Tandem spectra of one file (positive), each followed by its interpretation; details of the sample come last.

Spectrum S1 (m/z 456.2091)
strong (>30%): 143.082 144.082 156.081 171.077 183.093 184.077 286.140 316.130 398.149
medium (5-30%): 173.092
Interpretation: Low-mass fragments fit 173.092 C7H13N2O3+, 171.077 C7H11N2O3+, 156.081 C11H10N+, 144.082 C10H10N+. Formula: undetermined. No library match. Elutes at 31 s.

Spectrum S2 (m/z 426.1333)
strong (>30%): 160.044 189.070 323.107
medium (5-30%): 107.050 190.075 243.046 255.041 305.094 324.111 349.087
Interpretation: Candidate ion formulas, none certain: C18H24N3O7S+ (score 0.53, explains 91%). If right, neutral C18H23N3O7S, [M+H]+. Assuming C18H24N3O7S+: fragment formulas: 349.087 C16H17N2O5S+, 323.107 C15H19N2O4S+, 160.044 C6H10NO2S+, 107.050 C7H7O+. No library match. Elutes at 40 s.

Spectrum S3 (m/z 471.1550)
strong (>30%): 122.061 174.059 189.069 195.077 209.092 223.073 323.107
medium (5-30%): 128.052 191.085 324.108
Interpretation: C19H27N4O8S+; most likely C19H26N4O8S as [M+H]+. No structure assigned. Elutes at 44 s.
Candidates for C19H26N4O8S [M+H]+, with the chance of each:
- CC1(C)SC(C(NC(=O)C(NC(=O)C(N)CO)c2ccc(O)cc2)C(=O)O)NC1C(=O)O (in silico), p=12%
- CC1(C)SC(C(NC(=O)C(N)c2ccc(O)cc2)C(=O)OCC(N)C(=O)O)NC1C(=O)O (in silico), p=3%
- CC(C)(S)C(N=CC(NC(=O)C(N)c1ccc(O)cc1)C(=O)O)C(=O)NC(CO)C(=O)O (in silico), p=3%
- not listed, p=82%
Assigned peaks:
- m/z 323.107 C15H19N2O4S+
- m/z 223.073 C10H11N2O4+
- m/z 209.092 C10H13N2O3+
- m/z 195.077 C9H11N2O3+
- m/z 189.069 C7H13N2O2S+
- m/z 174.059 C7H12NO2S+
- m/z 128.052 C6H10NS+
- m/z 122.061 C7H8NO+

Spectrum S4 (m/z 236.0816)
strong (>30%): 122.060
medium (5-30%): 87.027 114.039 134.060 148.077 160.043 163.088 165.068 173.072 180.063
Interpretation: Candidate ion formulas, none certain: C14H10N3O+ (score 0.17, explains 43%). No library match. Elutes at 45 s.

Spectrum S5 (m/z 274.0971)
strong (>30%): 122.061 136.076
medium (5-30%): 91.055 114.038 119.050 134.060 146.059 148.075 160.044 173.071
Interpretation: Low-mass fragments fit 122.061 C7H8NO+, 91.055 C7H7+. Often a marker: 91.055 (benzyl or tropylium); isomers are possible. Formula: undetermined. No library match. Elutes at 162 s.

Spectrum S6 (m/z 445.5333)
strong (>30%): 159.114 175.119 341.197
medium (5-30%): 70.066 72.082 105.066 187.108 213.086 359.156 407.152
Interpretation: Low-mass fragments fit 72.082 C4H10N+, 70.066 C4H8N+. Often a marker: 70.066 (proline immonium); isomers are possible. Formula: undetermined. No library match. Elutes at 165 s.

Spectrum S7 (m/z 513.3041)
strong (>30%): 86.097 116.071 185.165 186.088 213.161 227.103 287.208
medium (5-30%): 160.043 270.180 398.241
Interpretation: C23H41N6O7+; most likely C23H40N6O7 as [M+H]+. No structure assigned. Elutes at 168 s.
Assigned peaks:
- m/z 398.241 C18H32N5O5+
- m/z 287.208 C13H27N4O3+
- m/z 270.180 C11H22N6O2+•
- m/z 213.161 C11H21N2O2+
- m/z 186.088 C7H12N3O3+
- m/z 185.165 C10H21N2O+
- m/z 116.071 C5H10NO2+
- m/z 86.097 C5H12N+

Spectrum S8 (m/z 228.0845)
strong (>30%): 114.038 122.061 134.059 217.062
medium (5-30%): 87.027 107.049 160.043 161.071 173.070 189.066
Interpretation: Formula: undetermined. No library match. Elutes at 170 s.

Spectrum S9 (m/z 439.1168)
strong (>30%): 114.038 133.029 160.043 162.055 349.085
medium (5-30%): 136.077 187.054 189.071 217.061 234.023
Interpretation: Tentative composition C19H23N2O8S+. Elutes at 180 s.
Assigned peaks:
- m/z 234.023 C11H8NO3S+
- m/z 217.061 C11H9N2O3+
- m/z 189.071 C15H9+
- m/z 162.055 C9H8NO2+
- m/z 160.043 C6H10NO2S+
- m/z 136.077 C8H10NO+
- m/z 133.029 C8H5O2+
- m/z 114.038 C5H8NS+

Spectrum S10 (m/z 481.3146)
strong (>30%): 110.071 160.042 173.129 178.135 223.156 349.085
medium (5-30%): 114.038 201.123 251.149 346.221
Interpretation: Low-mass fragments fit 110.071 C5H8N3+. Often a marker: 110.071 (histidine immonium); isomers are possible. Formula: undetermined. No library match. Elutes at 181 s.

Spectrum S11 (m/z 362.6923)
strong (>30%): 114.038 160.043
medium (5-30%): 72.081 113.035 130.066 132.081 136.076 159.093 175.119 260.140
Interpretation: Low-mass fragments fit 132.081 C9H10N+, 130.066 C9H8N+, 113.035 C4H5N2O2+, 72.081 C4H10N+. Formula: undetermined. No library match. Elutes at 184 s.

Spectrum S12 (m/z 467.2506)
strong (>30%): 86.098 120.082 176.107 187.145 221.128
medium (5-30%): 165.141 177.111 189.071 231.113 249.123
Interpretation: C22H35N4O7+; most likely C22H34N4O7 as [M+H]+. No structure assigned. Class: Polypeptides. Elutes at 189 s.
Candidates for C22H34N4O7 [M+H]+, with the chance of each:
- CC(C)CC(NC(=O)C(NC(=O)C(N)Cc1ccccc1)C(C)O)C(=O)NC(CO)C(=O)O (in silico), p=16%
- CCC(C)C(NC(=O)C(NC(=O)C(N)Cc1ccccc1)C(C)O)C(=O)NC(CO)C(=O)O (in silico), p=7%
- not listed, p=77%
Assigned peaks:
- m/z 249.123 C13H17N2O3+
- m/z 231.113 C13H15N2O2+
- m/z 221.128 C12H17N2O2+
- m/z 189.071 C15H9+
- m/z 187.145 C9H19N2O2+
- m/z 176.107 C11H14NO+

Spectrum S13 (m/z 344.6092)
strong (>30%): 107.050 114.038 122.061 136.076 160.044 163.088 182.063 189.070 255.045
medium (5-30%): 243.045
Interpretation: Low-mass fragments fit 122.061 C7H8NO+, 107.050 C7H7O+. Formula: undetermined. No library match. Elutes at 193 s.

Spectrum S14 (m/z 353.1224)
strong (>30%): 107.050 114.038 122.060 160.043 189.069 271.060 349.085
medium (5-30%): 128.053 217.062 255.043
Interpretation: Low-mass fragments fit 122.060 C7H8NO+, 107.050 C7H7O+. Formula: undetermined. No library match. Elutes at 194 s.

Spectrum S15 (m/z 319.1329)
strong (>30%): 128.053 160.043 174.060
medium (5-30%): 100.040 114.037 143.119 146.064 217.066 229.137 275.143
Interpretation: Neutral losses: CO2 to 275.143. Low-mass fragments fit 143.119 C7H15N2O+, 100.040 C4H6NO2+. Candidate ion formulas, none certain: C13H23N2O5S+ (score 0.18, explains 83%). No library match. Elutes at 199 s.

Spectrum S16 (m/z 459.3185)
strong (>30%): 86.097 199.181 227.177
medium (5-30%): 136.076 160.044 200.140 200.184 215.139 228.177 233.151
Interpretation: C22H43N4O6+; most likely C22H42N4O6 as [M+H]+. No structure assigned. Elutes at 202 s.
Assigned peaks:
- m/z 233.151 C10H21N2O4+
- m/z 227.177 C12H23N2O2+
- m/z 215.139 C10H19N2O3+
- m/z 200.140 C9H18N3O2+
- m/z 199.181 C11H23N2O+
- m/z 136.076 C8H10NO+
- m/z 86.097 C5H12N+

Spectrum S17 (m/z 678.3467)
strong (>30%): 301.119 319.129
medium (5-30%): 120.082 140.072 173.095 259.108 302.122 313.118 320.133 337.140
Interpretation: Low-mass fragments fit 140.072 C7H10NO2+, 120.082 C8H10N+. Formula: undetermined. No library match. Elutes at 202 s.

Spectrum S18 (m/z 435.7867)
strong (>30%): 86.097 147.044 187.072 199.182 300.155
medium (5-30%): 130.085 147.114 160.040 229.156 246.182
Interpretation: Low-mass fragments fit 86.097 C5H12N+. Often a marker: 86.097 (leucine or isoleucine immonium); isomers are possible. Formula: undetermined. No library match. Elutes at 208 s.

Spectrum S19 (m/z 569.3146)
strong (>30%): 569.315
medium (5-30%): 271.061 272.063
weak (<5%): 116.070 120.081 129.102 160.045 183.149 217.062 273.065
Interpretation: Low-mass fragments fit 120.081 C8H10N+, 116.070 C5H10NO2+. Formula: undetermined. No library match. Elutes at 208 s.

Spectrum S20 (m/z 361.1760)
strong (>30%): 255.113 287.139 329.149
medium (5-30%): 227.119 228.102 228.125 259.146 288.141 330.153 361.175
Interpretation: Neutral losses: CH4O to 329.149. Candidate ion formulas, none certain: C19H25N2O5+ (score 0.51, explains 63%). If right, neutral C19H24N2O5, [M+H]+. Assuming C19H25N2O5+: fragments: 329.149 C18H21N2O4+, 287.139 C16H19N2O3+, 259.146 C15H19N2O2+, 255.113 C15H15N2O2+, 228.102 C14H14NO2+, 227.119 C14H15N2O+. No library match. Elutes at 209 s.

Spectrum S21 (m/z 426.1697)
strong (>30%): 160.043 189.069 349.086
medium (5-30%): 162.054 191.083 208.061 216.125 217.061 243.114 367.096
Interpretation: Neutral losses: C3H9N to 367.096. Formula: undetermined. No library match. Elutes at 212 s.

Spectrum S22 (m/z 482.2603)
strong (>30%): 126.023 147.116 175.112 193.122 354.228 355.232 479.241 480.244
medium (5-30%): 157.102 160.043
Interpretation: Low-mass fragments fit 157.102 C12H13+, 147.116 C11H15+. Formula: undetermined. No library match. Elutes at 214 s.

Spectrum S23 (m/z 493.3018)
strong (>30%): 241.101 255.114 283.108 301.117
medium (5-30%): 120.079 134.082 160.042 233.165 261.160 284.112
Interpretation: Low-mass fragments fit 134.082 C5H12NO3+. Formula: undetermined. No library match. Elutes at 222 s.

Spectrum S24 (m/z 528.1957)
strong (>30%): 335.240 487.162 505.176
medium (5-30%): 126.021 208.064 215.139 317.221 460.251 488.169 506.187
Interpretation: Formula: undetermined. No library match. Elutes at 229 s.

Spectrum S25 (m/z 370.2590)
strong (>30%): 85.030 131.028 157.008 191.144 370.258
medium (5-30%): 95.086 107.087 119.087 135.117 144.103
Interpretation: Composition C20H36NO5+; not identified further. This scan alone may not settle the call. Elutes at 261 s.

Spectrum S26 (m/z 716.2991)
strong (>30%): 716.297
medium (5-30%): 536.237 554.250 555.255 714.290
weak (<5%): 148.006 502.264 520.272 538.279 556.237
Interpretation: Neutral losses: C6H12O6 to 536.237. Formula: undetermined. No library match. Elutes at 261 s.

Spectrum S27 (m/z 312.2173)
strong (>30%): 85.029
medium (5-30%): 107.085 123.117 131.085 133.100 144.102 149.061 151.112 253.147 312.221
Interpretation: Composition C17H30NO4+; not identified further. Class: Fatty Acyls. Elutes at 262 s.
Assigned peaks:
- m/z 312.221 C17H30NO4+ (precursor)
- m/z 151.112 C10H15O+
- m/z 144.102 C7H14NO2+
- m/z 131.085 C10H11+
- m/z 123.117 C9H15+
- m/z 107.085 C8H11+
- m/z 85.029 C4H5O2+

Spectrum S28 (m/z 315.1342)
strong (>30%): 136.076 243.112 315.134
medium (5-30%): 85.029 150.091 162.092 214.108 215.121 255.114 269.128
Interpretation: Tentative composition C17H19N2O4+. Elutes at 293 s.
Assigned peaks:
- m/z 315.134 C17H19N2O4+ (precursor)
- m/z 269.128 C16H17N2O2+ (loss of CH2O2)
- m/z 255.114 C15H15N2O2+ (loss of C2H4O2)
- m/z 162.092 C10H12NO+
- m/z 150.091 C9H12NO+
- m/z 136.076 C8H10NO+
- m/z 85.029 C4H5O2+

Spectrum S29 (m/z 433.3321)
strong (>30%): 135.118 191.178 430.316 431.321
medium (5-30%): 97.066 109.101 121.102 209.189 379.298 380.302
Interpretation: Tentative composition C27H45O4+. This scan alone may not settle the call. Elutes at 309 s.

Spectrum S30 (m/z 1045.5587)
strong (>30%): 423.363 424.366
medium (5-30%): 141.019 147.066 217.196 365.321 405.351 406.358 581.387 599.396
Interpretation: C52H85O21+; most likely C52H84O21 as [M+H]+. No structure assigned. Elutes at 321 s.
Assigned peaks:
- m/z 599.396 C36H55O7+
- m/z 581.387 C36H53O6+
- m/z 423.363 C30H47O+
- m/z 405.351 C30H45+
- m/z 365.321 C27H41+
- m/z 217.196 C16H25+
- m/z 147.066 C6H11O4+
- m/z 141.019 C6H5O4+

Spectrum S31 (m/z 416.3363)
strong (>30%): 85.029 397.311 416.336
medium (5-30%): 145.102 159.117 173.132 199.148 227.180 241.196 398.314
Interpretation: Tentative composition C23H46NO5+. Elutes at 372 s.

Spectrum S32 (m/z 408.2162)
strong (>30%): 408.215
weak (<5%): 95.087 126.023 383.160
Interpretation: Tentative composition C25H30NO4+. May be an in-source fragment. Elutes at 403 s.

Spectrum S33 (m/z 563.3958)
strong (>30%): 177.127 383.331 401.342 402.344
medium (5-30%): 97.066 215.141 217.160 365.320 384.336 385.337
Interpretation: Neutral losses: C6H10O5 to 401.342, C6H12O6 to 383.331. Formula: undetermined. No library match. Elutes at 449 s.

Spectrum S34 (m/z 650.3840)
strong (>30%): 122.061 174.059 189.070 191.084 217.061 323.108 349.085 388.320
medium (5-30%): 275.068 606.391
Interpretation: Tentative composition C34H56N3O7S+. Elutes at 473 s.
Assigned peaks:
- m/z 275.068 C13H11N2O5+
- m/z 217.061 C11H9N2O3+
- m/z 191.084 C7H15N2O2S+
- m/z 174.059 C7H12NO2S+
- m/z 122.061 C7H8NO+

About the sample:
Species: Acinonyx jubatus
MS platform: maXis
Preparation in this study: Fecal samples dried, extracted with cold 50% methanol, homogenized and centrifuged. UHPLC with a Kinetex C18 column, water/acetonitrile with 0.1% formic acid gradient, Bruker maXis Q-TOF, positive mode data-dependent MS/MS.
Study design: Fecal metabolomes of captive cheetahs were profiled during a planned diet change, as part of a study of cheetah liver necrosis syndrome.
Extract: 50% methanol
Method: C18 UHPLC, maXis Q-TOF, positive mode
Treatment: beef-only diet
Material: feces
Title: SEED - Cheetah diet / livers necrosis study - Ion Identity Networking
